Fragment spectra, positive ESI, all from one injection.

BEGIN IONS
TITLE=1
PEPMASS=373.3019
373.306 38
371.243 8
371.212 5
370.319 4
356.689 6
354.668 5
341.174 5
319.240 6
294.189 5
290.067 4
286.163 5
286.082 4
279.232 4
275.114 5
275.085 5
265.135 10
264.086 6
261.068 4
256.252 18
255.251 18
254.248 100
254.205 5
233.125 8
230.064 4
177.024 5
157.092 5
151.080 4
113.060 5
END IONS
Tentative composition C20H41N2O4+. A better scan would help confirm this. Confidence 0.71. Retention 308 s.
Structure candidates for C20H40N2O4 [M+H]+, most likely first: CCCCCCCCCCCCCC(=O)NCCN(CCO)CC(=O)O, p=28%; none of these, p=72%
Peaks: 373.306 C20H41N2O4+ (precursor); 279.232 C18H31O2+ (C2H10N2O2 lost); 254.248 C16H32NO+ (C4H9NO3 lost); 113.060 C6H9O2+

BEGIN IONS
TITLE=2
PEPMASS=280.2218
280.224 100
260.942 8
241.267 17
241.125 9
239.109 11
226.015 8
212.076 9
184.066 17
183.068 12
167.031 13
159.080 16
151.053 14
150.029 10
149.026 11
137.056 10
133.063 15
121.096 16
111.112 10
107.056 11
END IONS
Tentative composition C15H31NNaO2+. Another ion of the same compound would help confirm this. Retention 342 s.

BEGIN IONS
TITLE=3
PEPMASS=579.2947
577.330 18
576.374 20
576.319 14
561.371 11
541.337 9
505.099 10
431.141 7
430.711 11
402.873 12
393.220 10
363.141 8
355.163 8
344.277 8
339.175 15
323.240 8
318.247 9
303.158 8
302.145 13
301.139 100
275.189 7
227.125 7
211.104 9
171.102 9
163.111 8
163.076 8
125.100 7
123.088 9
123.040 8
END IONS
Likely Dibutyl phthalate, CCCCOC(=O)c1ccccc1C(=O)OCCCC or a close isomer (C16H22O4, [2M+Na]+). Another ion of the same compound would help confirm this. Confidence 0.70. Retention 377 s.
Peaks: 393.220 C29H29O+ (C3H15NaO7 lost); 301.139 C16H22NaO4+; 227.125 C10H20NaO4+; 171.102 C9H15O3+; 163.076 C10H11O2+

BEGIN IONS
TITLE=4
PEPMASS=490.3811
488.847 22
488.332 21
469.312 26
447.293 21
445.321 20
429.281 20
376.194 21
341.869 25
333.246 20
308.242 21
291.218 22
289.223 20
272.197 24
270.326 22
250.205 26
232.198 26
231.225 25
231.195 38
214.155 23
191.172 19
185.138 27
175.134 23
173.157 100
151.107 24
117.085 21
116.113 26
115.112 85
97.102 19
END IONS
Mass differences fit C2H7N to 445.321. Low-mass fragments fit 97.102 C7H13+. Retention 482 s.

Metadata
Organism or sample type: Homo sapiens
Mass spectrometer: maXis
Sample: time: Week 4; material: skin swab, lower back; clinical group: healthy; method: reverse phase C18, positive ESI, Maxis Impact II
Study: Lululemon clothes study
Tags: clothes, beauty
Repository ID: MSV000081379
